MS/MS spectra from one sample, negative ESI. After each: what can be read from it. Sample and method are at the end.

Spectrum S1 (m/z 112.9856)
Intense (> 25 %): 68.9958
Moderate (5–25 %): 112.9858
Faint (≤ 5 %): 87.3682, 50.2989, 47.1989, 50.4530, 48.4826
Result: [M-H]- of C2HF3O2, probably Trifluoroacetic acid, O=C(O)C(F)(F)F. This scan alone may not settle the call. (p = 0.78). Elutes at 720 s. Energy setting: 77.
Structure candidates for C2HF3O2 [M-H]-, most likely first: 78% Trifluoroacetic acid, O=C(O)C(F)(F)F; 22% other
Peaks: 112.9858 precursor; 68.9958 CF3- loss of CO2

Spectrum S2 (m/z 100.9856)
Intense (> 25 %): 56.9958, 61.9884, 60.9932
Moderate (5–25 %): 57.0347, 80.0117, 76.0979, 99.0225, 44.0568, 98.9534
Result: Losses from the precursor: CO2 to 56.9958. The spectrum may be mixed. Elutes at 681 s. Energy setting: 77.

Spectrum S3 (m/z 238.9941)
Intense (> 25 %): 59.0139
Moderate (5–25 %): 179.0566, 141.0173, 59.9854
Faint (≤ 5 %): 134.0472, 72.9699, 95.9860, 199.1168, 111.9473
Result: Losses from the precursor: H3PO4 to 141.0173. Small ions: 59.0139 C2H3O2-. Elutes at 361 s. Energy setting: 77.

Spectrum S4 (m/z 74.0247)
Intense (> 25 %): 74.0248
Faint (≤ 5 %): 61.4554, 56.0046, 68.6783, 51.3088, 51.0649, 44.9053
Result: Ion C2H4NO2-, likely [M-H]- of C2H5NO2; structure open. Elutes at 554 s. Energy setting: 77.

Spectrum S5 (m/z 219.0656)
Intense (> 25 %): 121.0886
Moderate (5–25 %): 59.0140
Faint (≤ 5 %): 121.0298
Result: Losses from the precursor: H3PO4 to 121.0886. Small ions: 59.0140 C2H3O2-. Elutes at 358 s. Energy setting: 77.

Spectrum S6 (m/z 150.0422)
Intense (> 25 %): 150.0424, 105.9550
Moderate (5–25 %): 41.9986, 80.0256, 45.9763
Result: Ion C5H4N5O-, likely [M-H]- of C5H5N5O; structure open. Elutes at 357 s. Energy setting: 77.

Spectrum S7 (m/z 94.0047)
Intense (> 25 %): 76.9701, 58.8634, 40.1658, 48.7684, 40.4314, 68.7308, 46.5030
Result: Reads as inorganic or metal-containing ion. This scan alone may not settle the call. (p = 0.78). Elutes at 721 s. Energy setting: 77.

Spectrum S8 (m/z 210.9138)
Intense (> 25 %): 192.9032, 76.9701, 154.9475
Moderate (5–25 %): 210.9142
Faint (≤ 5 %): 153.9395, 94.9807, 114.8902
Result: Reads as inorganic or metal-containing ion. (p = 0.65). Elutes at 720 s. Energy setting: 77.

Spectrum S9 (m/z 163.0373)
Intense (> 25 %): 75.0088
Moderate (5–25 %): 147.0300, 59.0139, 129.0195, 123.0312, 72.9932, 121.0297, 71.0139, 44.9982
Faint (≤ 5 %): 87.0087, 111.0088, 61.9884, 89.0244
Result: Small ions: 75.0088 C2H3O3-, 72.9932 C2HO3-, 71.0139 C3H3O2-, 59.0139 C2H3O2-. The spectrum may be mixed. Elutes at 370 s. Energy setting: 77.

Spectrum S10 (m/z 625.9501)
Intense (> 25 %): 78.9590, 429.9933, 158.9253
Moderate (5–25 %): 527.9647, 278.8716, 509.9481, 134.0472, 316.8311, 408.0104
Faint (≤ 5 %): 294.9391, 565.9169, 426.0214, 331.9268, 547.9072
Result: Reads as inorganic or metal-containing ion. (p = 0.80). Elutes at 501 s. Energy setting: 77.

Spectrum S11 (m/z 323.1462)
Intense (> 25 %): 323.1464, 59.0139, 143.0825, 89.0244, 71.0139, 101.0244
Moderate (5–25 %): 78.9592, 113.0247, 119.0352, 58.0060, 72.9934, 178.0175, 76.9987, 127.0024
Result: [M-H]- of C12H24N2O8; a weak lead is 5-(beta-galactosyloxy)-lysine, NCC(CCC(N)C(=O)O)OC1OC(CO)C(O)C(O)C1O or something close to it. (p = 0.58). Elutes at 538 s. Energy setting: 77.
Structure candidates for C12H24N2O8 [M-H]-, most likely first: 58% 5-(beta-galactosyloxy)-lysine, NCC(CCC(N)C(=O)O)OC1OC(CO)C(O)C(O)C1O; 42% other
Peaks: 323.1464 precursor; 143.0825 C6H11N2O2-; 119.0352 C4H7O4-; 113.0247 C5H5O3-; 101.0244 C4H5O3-; 89.0244 C3H5O3-; 72.9934 C2HO3-; 71.0139 C3H3O2-; 59.0139 C2H3O2-

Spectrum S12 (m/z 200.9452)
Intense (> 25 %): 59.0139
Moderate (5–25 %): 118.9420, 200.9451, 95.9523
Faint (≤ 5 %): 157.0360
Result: Tentative formulas, best first: C3H6O4PS2- (73% of fragment height). The spectrum may be mixed. Elutes at 457 s. Energy setting: 77.

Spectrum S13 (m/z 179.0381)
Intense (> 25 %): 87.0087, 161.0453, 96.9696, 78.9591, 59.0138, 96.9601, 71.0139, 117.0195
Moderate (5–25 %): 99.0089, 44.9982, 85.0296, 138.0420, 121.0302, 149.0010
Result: Small ions: 117.0195 C4H5O4-, 87.0087 C3H3O3-, 85.0296 C4H5O2-, 71.0139 C3H3O2-, 59.0138 C2H3O2-. The spectrum may be mixed. Elutes at 480 s. Energy setting: 77.

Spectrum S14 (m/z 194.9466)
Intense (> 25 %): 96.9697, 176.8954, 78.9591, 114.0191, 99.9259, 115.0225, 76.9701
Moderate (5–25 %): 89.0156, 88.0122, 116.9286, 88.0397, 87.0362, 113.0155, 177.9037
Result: The ion at 96.9697 would be the monomer if this is a proton-bound dimer. Losses from the precursor: H3PO4 to 96.9697. The spectrum may be mixed. Elutes at 494 s. Energy setting: 77.

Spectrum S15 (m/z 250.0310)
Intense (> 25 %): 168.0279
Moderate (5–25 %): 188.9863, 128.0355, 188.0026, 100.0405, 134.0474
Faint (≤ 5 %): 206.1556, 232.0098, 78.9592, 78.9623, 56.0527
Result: Likely salt cluster ion: C7H10NO6Na2-. (p = 0.97). Elutes at 428 s. Energy setting: 77.

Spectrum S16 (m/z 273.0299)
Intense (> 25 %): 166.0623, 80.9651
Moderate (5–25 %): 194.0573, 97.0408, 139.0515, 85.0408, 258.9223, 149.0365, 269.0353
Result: Tentative formulas, best first: C8H9N4O5S- (80% of fragment height). The first would be C8H10N4O5S as [M-H]-. Under C8H9N4O5S-: fragments: 194.0573 C8H8N3O3-, 166.0623 C7H8N3O2-, 149.0365 C7H5N2O2-, 139.0515 C6H7N2O2-, 97.0408 C4H5N2O-, 85.0408 C3H5N2O-, 80.9651 HO3S-. The spectrum may be mixed. Elutes at 685 s. Energy setting: 77.

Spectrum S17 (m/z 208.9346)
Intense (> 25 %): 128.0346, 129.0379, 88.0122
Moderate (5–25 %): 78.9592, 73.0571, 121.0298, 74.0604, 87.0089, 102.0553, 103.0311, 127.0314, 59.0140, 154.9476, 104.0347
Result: No annotation. Elutes at 478 s. Energy setting: 77.

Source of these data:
Organism or sample type: Mus musculus
Instrument: Thermo orbitrap exploris 240
Study design: Differentiated mouse brown adipocytes, control (empty vector) and MBC knockout, were traced with 13C-labelled branched-chain amino acids (Leu, Ile, Val) to follow carbon flux. Cells were collected at 2, 6 and 24 h after switching to the tracer medium, with unlabeled control cells.
Time: 24 h
Treatment: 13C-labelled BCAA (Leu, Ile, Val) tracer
Material: differentiated brown adipocytes
Genotype: control (empty vector)
Sample: Cell
Title: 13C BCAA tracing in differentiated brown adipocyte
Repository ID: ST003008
